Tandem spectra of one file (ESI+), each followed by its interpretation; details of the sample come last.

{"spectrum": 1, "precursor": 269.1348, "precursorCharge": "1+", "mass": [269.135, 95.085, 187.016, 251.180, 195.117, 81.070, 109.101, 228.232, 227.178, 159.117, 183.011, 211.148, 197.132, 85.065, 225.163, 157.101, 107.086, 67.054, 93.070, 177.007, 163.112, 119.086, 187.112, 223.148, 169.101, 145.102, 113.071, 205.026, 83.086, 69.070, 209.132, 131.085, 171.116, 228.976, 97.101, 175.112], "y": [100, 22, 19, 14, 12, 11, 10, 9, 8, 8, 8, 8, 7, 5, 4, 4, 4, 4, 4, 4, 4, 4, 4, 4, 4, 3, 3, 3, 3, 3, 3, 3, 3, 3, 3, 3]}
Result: Best ion formula, uncertain: C12H22NaO5+. This spectrum alone may not be enough to confirm it. Eluted at 4.7 min.

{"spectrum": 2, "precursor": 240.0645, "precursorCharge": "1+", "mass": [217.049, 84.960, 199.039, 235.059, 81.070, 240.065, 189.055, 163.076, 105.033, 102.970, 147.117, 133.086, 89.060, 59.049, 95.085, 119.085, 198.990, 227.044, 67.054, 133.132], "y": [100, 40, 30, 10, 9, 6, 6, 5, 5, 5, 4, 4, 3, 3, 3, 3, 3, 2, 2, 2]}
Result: Likely calcium adduct ion: CaC8H14N3O3+. Eluted at 4.5 min.

{"spectrum": 3, "precursor": 1193.5150, "precursorCharge": "1+", "mass": [405.100, 407.115, 765.403, 451.105, 767.418, 389.104, 449.090, 783.411, 619.343, 245.063, 433.096, 363.089, 263.061, 373.060, 365.103, 305.071, 451.167, 347.093, 1149.523, 637.348, 185.042, 493.154, 473.274], "y": [100, 95, 66, 58, 35, 30, 28, 23, 9, 7, 7, 7, 6, 6, 3, 3, 3, 3, 2, 2, 2, 2, 2], "label": ["C14H22NaO12+", "C14H24NaO12+", "", "C15H24NaO14+", "C38H64NaO14+", "C14H22NaO11+", "C15H22NaO14+", "C38H64NaO15+", "", "C8H14NaO7+", "", "C12H20NaO11+", "C6H15O11+", "C11H17O14+", "", "", "", "", "", "", "", "", ""]}
Result: Likely formula C53H86O28 ([M+Na]+, ion C53H86NaO28+). Class: Prenol lipids. Another ion of the same compound would help confirm this. Eluted at 4.4 min.

{"spectrum": 4, "precursor": 561.3542, "precursorCharge": "1+", "mass": [462.267, 337.252, 319.241, 126.022, 227.144, 209.132, 208.064, 463.270, 338.255, 227.179, 464.269, 320.246, 159.117, 199.148, 225.164, 213.163, 241.159], "y": [100, 76, 31, 30, 14, 13, 11, 9, 9, 6, 3, 3, 3, 3, 3, 2, 2], "label": ["C26H40NO4S+ (C2H13NO3 lost)", "C16H37N2O3S+", "C16H35N2O2S+", "C2H8NO3S+", "C16H19O+", "", "C7H14NO4S+", "", "", "C17H23+", "", "", "", "", "", "", ""]}
Result: Likely formula C28H49NO7S ([M+NH4]+, ion C28H53N2O7S+). Eluted at 4.6 min.

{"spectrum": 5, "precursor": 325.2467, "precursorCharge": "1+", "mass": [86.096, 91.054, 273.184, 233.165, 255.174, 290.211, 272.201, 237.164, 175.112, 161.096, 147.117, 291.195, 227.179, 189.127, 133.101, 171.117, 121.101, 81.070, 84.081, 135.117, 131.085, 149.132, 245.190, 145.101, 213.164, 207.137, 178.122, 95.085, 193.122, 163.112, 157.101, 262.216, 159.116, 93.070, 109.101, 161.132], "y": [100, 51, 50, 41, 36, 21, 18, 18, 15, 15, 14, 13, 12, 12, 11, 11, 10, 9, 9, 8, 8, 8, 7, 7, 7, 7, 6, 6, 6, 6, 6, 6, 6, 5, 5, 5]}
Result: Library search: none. Formula candidates: C18H33N2O3+ (66% of fragment height). Mass differences fit H2O + NH3 to 290.211. By mass alone: 163.112 C11H15O+, 149.132 C11H17+, 147.117 C11H15+, 135.117 C10H15+, 133.101 C10H13+, 121.101 C9H13+, 109.101 C8H13+, 95.085 C7H11+, 93.070 C7H9+, 91.054 C7H7+, 86.096 C5H12N+, 84.081 C5H10N+, 81.070 C6H9+. Eluted at 4.6 min.

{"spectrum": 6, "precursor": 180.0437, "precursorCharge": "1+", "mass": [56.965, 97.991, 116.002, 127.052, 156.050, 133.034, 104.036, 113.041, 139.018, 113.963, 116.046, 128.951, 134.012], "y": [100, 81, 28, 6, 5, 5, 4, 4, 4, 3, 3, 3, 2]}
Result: Likely calcium adduct ion: CaC6H10N3O+. Eluted at 4.5 min.

{"spectrum": 7, "precursor": 462.2653, "precursorCharge": "1+", "mass": [126.022, 337.252, 319.241, 227.143, 209.132, 462.266, 208.063, 213.163, 199.148, 227.178, 159.117, 241.194, 225.163, 211.148, 295.241, 185.132, 107.085, 145.101, 223.148, 229.158, 147.117, 157.101, 241.158, 237.163, 309.256, 133.101, 121.101, 85.065, 109.101, 183.117, 81.070, 161.132, 95.085, 135.117, 243.174, 171.117], "y": [100, 92, 70, 54, 47, 45, 41, 28, 27, 26, 19, 16, 14, 14, 12, 12, 12, 10, 9, 9, 8, 8, 8, 7, 7, 7, 7, 7, 7, 7, 7, 7, 7, 7, 6, 6], "label": ["C2H8NO3S+", "C24H33O+", "C24H31+", "C16H19O+", "C16H17+", "C26H40NO4S+ (precursor)", "C7H14NO4S+", "C16H21+", "C15H19+", "", "C12H15+", "C18H25+", "C17H21+", "C16H19+", "C22H31+", "C14H17+", "C8H11+", "C11H13+", "C17H19+", "C16H21O+", "C11H15+", "C12H13+", "C17H21O+", "C18H21+", "", "C10H13+", "C9H13+", "C5H9O+", "C8H13+", "C14H15+", "C6H9+", "C12H17+", "C7H11+", "C10H15+", "C17H23O+", "C13H15+"]}
Result: Best ion formula, uncertain: C26H40NO4S+. May be an in-source fragment. Eluted at 4.6 min.

{"spectrum": 8, "precursor": 1188.5597, "precursorCharge": "1+", "mass": [85.028, 127.039, 105.018, 129.054, 111.044, 109.028, 231.050, 83.049, 145.049, 97.028, 109.101, 121.101, 215.179, 95.085, 239.091, 271.242, 237.076, 107.085, 119.085, 161.132, 149.132, 87.008, 159.117, 163.148, 213.039, 147.117, 153.055, 135.117, 99.044, 175.148, 147.065, 447.347, 93.070, 255.086, 275.112, 123.117], "y": [100, 72, 47, 39, 36, 24, 23, 22, 20, 19, 16, 15, 14, 13, 13, 13, 13, 12, 12, 11, 11, 11, 10, 10, 10, 10, 10, 9, 9, 8, 8, 8, 8, 7, 7, 7], "label": ["C4H5O2+", "C6H7O3+", "C3H5O4+", "C6H9O3+", "C6H7O2+", "C6H5O2+", "C9H11O7+", "C5H7O+", "C6H9O4+", "C5H5O2+", "C8H13+", "C9H13+", "C16H23+", "C7H11+", "C12H15O5+", "C20H31+", "C12H13O5+", "C8H11+", "C9H11+", "C12H17+", "C11H17+", "C3H3O3+", "C12H15+", "C12H19+", "C9H9O6+", "C11H15+", "C8H9O3+", "C10H15+", "C5H7O2+", "C13H19+", "C6H11O4+", "C28H47O4+", "C7H9+", "C12H15O6+", "C12H19O7+", "C9H15+"]}
Result: Likely formula C53H86O28 ([M+NH4]+, ion C53H90NO28+). Class: Prenol lipids. Eluted at 4.4 min.

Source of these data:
Organism or sample type: Nasua nasua
Instrument: Q Exactive
Preparation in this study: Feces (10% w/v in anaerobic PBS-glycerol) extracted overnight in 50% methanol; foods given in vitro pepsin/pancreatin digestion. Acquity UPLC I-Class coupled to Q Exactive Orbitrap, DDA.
Method: LC-MS/MS, Q Exactive, DDA
Material: feces
Extract: 50% methanol
Project: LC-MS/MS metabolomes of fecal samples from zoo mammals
Keywords: Feces
Repository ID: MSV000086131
